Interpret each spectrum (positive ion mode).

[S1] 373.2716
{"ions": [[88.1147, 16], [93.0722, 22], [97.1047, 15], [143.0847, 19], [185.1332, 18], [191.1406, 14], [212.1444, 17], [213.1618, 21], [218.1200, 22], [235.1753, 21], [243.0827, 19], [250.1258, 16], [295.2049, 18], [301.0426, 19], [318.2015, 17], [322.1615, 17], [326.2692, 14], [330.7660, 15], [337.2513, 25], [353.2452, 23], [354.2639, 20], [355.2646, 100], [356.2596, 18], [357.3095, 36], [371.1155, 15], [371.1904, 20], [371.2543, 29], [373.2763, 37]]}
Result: The ion is C24H37O3+. A better scan would help confirm this. Much of the strong signal is not assigned to this ion. Retention 4.4 min.

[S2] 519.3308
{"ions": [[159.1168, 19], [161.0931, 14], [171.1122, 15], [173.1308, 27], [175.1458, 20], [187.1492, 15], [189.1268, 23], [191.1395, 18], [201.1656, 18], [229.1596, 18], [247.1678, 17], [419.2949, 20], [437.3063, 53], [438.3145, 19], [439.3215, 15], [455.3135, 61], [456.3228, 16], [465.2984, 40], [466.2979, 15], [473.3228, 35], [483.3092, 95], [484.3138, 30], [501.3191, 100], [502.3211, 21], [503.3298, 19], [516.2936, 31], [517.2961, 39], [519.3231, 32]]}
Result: Ion formula probably C30H47O7+. A better scan would help confirm this. Retention 4.4 min.

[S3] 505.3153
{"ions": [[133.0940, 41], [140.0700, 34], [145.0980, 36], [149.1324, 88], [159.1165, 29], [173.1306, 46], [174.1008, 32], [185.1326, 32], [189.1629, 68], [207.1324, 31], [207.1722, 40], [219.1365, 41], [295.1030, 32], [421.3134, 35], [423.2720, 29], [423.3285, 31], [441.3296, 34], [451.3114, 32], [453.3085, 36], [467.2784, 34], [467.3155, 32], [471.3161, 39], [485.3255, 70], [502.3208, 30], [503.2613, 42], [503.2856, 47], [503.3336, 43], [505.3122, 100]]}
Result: Ion formula probably C29H45O7+. Retention 4.4 min.

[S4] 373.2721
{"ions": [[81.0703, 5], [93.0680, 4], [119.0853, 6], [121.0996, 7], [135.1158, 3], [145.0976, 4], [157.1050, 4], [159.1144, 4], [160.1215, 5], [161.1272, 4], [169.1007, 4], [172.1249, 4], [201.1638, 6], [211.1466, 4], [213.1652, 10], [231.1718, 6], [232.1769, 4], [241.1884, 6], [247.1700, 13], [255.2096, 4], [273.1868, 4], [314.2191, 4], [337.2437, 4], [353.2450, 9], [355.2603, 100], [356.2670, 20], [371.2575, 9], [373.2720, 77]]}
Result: Likely formula C24H36O3 ([M+H]+, ion C24H37O3+). Likely class: Steroids and steroid derivatives. Retention 4.5 min.
Peak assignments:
m/z 373.2720 precursor
m/z 356.2670 C24H36O2+•
m/z 355.2603 C24H35O2+
m/z 255.2096 C19H27+
m/z 231.1718 C16H23O+
m/z 121.0996 C9H13+
m/z 119.0853 C9H11+
m/z 81.0703 C6H9+

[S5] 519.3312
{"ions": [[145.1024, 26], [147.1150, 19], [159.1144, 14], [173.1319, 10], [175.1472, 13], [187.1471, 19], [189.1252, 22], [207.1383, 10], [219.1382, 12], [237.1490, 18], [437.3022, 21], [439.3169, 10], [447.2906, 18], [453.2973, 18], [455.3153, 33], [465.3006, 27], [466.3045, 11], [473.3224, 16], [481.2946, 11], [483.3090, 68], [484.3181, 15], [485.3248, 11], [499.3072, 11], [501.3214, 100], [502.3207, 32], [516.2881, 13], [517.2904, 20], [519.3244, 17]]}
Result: Ion formula probably C30H47O7+. A better scan would help confirm this. Retention 4.4 min.

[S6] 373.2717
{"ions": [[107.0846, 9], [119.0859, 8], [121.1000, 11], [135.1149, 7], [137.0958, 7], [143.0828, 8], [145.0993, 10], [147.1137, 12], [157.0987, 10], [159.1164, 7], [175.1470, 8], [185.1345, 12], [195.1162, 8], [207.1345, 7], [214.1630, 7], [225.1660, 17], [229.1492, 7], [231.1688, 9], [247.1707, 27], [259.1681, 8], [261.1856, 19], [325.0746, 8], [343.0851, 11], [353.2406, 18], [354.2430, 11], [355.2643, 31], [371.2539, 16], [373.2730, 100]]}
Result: The ion is C24H37O3+. Retention 4.4 min.

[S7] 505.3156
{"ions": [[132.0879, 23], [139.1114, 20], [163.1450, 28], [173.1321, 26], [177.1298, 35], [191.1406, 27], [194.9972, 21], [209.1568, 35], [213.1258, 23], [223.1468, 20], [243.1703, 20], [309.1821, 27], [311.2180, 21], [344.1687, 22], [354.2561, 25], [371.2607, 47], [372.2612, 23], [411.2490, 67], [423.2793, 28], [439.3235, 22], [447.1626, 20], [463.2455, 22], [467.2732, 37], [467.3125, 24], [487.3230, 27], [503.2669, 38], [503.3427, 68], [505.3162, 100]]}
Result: Ion formula probably C29H45O7+. A better scan would help confirm this. Much of the strong signal is not assigned to this ion. Retention 4.5 min.

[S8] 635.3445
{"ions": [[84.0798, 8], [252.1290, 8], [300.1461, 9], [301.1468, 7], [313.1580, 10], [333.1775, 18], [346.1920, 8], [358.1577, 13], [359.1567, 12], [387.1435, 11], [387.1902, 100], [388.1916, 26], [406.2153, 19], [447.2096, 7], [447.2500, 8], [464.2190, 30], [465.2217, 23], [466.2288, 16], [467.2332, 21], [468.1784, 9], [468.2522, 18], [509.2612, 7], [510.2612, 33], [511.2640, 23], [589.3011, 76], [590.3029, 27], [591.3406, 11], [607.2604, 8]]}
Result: Neutral losses: C2H6O to 589.3011. Fragments with one fitting formula: 84.0798 C5H10N+. No confident formula. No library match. Retention 4.3 min.

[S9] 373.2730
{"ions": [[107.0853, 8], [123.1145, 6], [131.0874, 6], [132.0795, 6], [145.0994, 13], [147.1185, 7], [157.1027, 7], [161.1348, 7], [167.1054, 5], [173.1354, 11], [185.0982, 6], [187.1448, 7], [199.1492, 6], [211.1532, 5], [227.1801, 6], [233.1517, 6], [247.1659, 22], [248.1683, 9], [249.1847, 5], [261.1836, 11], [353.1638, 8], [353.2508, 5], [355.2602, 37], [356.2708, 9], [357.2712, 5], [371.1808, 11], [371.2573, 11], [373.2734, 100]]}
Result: The ion is C24H37O3+. Retention 4.3 min.

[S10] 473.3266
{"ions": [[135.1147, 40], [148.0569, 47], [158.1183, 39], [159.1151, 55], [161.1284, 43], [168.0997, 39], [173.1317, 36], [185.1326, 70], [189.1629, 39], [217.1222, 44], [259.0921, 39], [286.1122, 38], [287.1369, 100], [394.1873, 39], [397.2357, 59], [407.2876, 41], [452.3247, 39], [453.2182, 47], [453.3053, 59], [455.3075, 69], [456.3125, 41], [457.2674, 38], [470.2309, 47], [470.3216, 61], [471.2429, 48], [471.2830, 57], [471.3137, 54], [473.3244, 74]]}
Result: Ion formula probably C29H45O5+. A better scan would help confirm this. Much of the strong signal is not assigned to this ion. Retention 4.4 min.

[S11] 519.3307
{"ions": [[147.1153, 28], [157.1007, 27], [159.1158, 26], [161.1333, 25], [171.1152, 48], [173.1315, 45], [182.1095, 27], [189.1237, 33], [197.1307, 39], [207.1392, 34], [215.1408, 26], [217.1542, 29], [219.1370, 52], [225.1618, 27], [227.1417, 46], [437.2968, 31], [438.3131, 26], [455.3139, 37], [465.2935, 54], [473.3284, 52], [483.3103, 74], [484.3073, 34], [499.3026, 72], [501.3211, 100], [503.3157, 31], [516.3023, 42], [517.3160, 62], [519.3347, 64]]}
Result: Neutral losses: CH2O2 + H2O to 455.3139. Fragments with one fitting formula: 173.1315 C13H17+, 171.1152 C13H15+, 159.1158 C12H15+, 157.1007 C12H13+, 147.1153 C11H15+. No confident formula. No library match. Retention 4.4 min.

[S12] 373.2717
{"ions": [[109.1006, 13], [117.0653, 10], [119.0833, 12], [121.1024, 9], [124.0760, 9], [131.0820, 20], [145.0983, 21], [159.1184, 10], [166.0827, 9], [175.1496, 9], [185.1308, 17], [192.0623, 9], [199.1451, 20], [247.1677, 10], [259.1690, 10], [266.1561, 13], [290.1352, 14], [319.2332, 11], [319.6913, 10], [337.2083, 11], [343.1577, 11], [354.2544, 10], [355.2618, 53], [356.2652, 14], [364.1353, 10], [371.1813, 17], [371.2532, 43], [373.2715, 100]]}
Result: The ion is C24H37O3+. Retention 4.4 min.

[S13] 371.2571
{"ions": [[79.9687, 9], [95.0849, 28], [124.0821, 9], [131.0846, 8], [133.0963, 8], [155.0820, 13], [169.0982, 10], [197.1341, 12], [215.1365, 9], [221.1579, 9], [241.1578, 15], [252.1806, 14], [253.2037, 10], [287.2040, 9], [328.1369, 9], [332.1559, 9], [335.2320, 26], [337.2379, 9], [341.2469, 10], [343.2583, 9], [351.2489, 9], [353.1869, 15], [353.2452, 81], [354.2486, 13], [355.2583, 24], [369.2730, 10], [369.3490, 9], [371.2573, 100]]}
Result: The ion is C24H35O3+. Retention 4.5 min.

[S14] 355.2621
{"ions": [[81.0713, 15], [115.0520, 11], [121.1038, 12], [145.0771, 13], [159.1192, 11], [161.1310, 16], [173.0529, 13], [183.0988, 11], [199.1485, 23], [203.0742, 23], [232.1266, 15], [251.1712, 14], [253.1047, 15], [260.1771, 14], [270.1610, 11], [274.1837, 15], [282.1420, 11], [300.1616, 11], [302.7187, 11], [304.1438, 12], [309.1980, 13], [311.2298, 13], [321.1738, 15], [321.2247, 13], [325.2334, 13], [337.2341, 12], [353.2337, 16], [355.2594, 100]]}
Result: The ion is C24H35O2+. A better scan would help confirm this. Much of the strong signal is not assigned to this ion. Retention 4.5 min.

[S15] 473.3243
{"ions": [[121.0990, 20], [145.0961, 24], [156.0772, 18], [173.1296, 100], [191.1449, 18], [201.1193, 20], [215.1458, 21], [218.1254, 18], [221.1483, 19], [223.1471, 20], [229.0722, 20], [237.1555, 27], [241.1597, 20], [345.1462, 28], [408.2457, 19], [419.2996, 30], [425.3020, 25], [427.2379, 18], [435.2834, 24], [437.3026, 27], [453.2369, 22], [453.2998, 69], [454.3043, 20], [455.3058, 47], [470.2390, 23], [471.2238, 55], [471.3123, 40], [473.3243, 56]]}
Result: Ion formula probably C29H45O5+. Much of the strong signal is not assigned to this ion. Retention 4.4 min.

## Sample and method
Species: Mus musculus
MS platform: maXis
Preparation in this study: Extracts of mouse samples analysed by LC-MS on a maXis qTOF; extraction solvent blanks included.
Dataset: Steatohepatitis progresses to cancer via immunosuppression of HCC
